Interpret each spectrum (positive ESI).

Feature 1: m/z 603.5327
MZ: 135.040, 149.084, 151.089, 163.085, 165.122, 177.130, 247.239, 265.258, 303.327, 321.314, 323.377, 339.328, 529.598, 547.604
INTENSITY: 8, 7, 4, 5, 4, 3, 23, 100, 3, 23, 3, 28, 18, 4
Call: The ion is C39H71O4+. This scan alone may not settle the call. Much of the strong signal is not assigned to this ion. RT 4275 s.

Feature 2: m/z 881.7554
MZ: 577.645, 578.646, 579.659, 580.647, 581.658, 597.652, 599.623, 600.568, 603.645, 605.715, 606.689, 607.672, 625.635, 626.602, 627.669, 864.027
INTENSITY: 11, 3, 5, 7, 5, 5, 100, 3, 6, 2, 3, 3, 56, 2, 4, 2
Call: The ion is C55H102NaO6+. This scan alone may not settle the call. RT 4277 s.

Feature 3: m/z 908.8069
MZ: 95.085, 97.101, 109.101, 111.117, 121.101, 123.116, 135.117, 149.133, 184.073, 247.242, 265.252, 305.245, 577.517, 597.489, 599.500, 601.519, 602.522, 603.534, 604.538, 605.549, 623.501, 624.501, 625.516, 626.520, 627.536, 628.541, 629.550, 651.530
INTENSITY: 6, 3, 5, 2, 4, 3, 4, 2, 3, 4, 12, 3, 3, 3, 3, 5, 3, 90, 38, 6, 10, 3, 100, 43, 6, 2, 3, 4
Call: Tentative composition C59H106NO5+. Another ion of the same compound would help confirm this. RT 4281 s.

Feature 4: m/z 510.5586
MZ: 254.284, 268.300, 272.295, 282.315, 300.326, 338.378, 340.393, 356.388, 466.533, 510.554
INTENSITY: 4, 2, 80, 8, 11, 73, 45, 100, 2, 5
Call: C34H72NO+; most likely C34H72NO as [M]+. No structure assigned. Estimated probability 0.77. RT 4285 s.
Chance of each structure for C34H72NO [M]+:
- CCCCCCCCCCCCCCCCC[N+](CCO)(CCCC)CCCCCCCCCCC (in silico) 0.14
- other 0.86
Fragment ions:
- 356.388 = C23H50NO+ (C11H22 lost)
- 340.393 = C23H50N+ (C11H22O lost)
- 338.378 = C23H48N+ (C11H24O lost)
- 300.326 = C19H42NO+
- 282.315 = C19H40N+
- 272.295 = C17H38NO+
- 254.284 = C17H36N+

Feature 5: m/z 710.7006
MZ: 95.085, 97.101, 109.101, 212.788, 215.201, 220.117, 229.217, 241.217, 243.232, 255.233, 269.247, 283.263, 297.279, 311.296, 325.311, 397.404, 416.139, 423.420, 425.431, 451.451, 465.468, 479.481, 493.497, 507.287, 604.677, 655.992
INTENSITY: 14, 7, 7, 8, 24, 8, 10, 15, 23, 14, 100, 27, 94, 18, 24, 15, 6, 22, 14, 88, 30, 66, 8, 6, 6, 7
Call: C45H92NO4+; most likely C45H88O4 as [M+NH4]+. No structure assigned. Estimated probability 0.80. RT 4289 s.
Fragment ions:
- 604.677 = C42H86N+ (C3H6O4 lost)
- 493.497 = C33H65O2+
- 479.481 = C32H63O2+
- 465.468 = C31H61O2+
- 451.451 = C30H59O2+
- 423.420 = C28H55O2+
- 397.404 = C26H53O2+
- 325.311 = C21H41O2+
- 297.279 = C19H37O2+
- 283.263 = C18H35O2+
- 269.247 = C17H33O2+
- 255.233 = C16H31O2+
- 243.232 = C15H31O2+
- 241.217 = C15H29O2+
- 229.217 = C14H29O2+
- 215.201 = C13H27O2+
- 109.101 = C8H13+
- 97.101 = C7H13+
- 95.085 = C7H11+

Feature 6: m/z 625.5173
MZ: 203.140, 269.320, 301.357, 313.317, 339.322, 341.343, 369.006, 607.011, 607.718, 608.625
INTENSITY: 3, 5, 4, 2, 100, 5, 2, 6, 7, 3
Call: The ion is C41H69O4+. This scan alone may not settle the call. Much of the strong signal is not assigned to this ion. RT 4293 s.

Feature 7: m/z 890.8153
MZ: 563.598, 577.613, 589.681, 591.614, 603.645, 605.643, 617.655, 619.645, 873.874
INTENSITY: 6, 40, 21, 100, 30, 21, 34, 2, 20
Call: Tentative composition C56H108NO6+. RT 4297 s.

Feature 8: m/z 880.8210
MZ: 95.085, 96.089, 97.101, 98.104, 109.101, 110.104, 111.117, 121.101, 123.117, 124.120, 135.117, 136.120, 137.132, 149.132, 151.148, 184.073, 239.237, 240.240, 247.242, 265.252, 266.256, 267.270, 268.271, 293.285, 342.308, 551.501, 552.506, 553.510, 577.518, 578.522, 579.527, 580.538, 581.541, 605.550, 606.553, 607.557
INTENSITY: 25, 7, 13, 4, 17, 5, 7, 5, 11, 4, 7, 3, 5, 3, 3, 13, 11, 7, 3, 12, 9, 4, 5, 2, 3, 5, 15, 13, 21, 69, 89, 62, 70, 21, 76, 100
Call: Tentative composition C55H108NO6+. The selected precursor is its M+2 isotope peak. RT 4309 s.

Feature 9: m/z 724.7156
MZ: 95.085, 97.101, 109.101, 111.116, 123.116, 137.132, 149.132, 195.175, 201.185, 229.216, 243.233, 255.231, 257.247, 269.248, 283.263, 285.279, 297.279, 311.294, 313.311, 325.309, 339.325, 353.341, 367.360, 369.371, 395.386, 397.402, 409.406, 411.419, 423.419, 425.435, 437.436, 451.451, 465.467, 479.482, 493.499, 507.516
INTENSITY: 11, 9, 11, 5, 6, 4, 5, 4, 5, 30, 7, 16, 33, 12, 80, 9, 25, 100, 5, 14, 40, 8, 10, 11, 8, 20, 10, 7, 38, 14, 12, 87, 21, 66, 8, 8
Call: Tentative composition C46H94NO4+. Estimated probability 0.68. RT 4311 s.
Fragment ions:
- 493.499 = C33H65O2+
- 479.482 = C32H63O2+
- 465.467 = C31H61O2+
- 451.451 = C30H59O2+
- 437.436 = C29H57O2+
- 425.435 = C28H57O2+
- 423.419 = C28H55O2+
- 411.419 = C27H55O2+
- 397.402 = C26H53O2+
- 369.371 = C24H49O2+
- 353.341 = C23H45O2+
- 339.325 = C22H43O2+
- 325.309 = C21H41O2+
- 313.311 = C20H41O2+
- 311.294 = C20H39O2+
- 297.279 = C19H37O2+
- 285.279 = C18H37O2+
- 283.263 = C18H35O2+
- 269.248 = C17H33O2+
- 257.247 = C16H33O2+
- 255.231 = C16H31O2+
- 229.216 = C14H29O2+
- 201.185 = C12H25O2+
- 195.175 = C13H23O+
- 149.132 = C11H17+
- 137.132 = C10H17+
- 123.116 = C9H15+
- 111.116 = C8H15+
- 109.101 = C8H13+
- 97.101 = C7H13+
- 95.085 = C7H11+

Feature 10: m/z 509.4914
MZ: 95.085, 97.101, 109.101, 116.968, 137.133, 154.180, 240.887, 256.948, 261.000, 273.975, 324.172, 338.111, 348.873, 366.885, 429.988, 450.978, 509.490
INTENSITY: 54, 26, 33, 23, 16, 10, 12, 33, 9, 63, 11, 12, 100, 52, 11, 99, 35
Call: Tentative composition C33H65O3+. This scan alone may not settle the call. RT 4313 s.

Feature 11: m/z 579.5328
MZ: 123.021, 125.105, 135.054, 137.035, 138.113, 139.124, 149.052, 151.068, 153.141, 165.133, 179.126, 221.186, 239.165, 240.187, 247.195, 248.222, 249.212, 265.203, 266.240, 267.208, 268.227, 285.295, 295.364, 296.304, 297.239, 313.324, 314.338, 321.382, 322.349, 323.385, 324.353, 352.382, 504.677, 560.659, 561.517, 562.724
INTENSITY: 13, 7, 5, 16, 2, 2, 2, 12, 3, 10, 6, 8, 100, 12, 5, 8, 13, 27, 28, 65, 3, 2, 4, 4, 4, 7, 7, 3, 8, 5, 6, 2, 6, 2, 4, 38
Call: The ion is C37H71O4+. This scan alone may not settle the call. RT 4318 s.

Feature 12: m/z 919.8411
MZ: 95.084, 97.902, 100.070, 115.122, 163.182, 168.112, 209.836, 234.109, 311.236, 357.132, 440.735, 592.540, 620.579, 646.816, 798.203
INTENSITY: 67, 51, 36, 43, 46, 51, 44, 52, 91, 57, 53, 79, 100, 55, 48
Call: Tentative composition C57H111N2O6+. Another ion of the same compound would help confirm this. RT 4318 s.

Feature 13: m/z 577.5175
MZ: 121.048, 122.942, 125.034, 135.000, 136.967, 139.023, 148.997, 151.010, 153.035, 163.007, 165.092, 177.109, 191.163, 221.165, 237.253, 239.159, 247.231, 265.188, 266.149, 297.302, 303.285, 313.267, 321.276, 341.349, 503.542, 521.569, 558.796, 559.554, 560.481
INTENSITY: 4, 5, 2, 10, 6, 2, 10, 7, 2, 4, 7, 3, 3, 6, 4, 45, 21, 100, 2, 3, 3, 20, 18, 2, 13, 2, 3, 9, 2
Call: The ion is C37H69O4+. This scan alone may not settle the call. RT 4319 s.

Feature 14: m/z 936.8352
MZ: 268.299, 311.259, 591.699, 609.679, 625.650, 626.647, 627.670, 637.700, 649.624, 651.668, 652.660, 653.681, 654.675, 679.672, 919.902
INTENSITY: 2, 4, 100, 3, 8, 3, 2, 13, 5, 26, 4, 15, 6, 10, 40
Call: Tentative composition C61H110NO5+. This scan alone may not settle the call. RT 4325 s.

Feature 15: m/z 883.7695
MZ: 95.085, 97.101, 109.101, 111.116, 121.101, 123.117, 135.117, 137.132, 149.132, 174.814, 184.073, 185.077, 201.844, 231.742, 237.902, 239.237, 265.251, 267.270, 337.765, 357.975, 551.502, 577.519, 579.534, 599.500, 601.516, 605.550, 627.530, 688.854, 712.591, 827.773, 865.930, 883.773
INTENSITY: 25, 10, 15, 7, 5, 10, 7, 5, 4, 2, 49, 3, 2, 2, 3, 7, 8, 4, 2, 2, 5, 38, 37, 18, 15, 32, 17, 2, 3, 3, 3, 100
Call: Small ions: 149.132 C11H17+, 137.132 C10H17+, 135.117 C10H15+, 123.117 C9H15+, 121.101 C9H13+, 111.116 C8H15+, 109.101 C8H13+, 97.101 C7H13+, 95.085 C7H11+. RT 4325 s.

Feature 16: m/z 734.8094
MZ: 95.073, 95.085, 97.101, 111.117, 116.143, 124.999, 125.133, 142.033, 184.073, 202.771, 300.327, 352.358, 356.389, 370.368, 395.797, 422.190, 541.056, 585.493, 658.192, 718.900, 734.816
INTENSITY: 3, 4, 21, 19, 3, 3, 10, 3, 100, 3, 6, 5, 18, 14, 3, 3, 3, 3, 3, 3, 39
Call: Small ions: 125.133 C9H17+, 111.117 C8H15+, 97.101 C7H13+. RT 4327 s.

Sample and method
Organism or sample type: Homo sapiens
MS platform: LTQ Orbitrap Velos
Method: lipidomics, positive mode
Material: Calu-3 2B4 cells
Treatment: MERS-CoV delta4b mutant infection
Time: 18 hours
Data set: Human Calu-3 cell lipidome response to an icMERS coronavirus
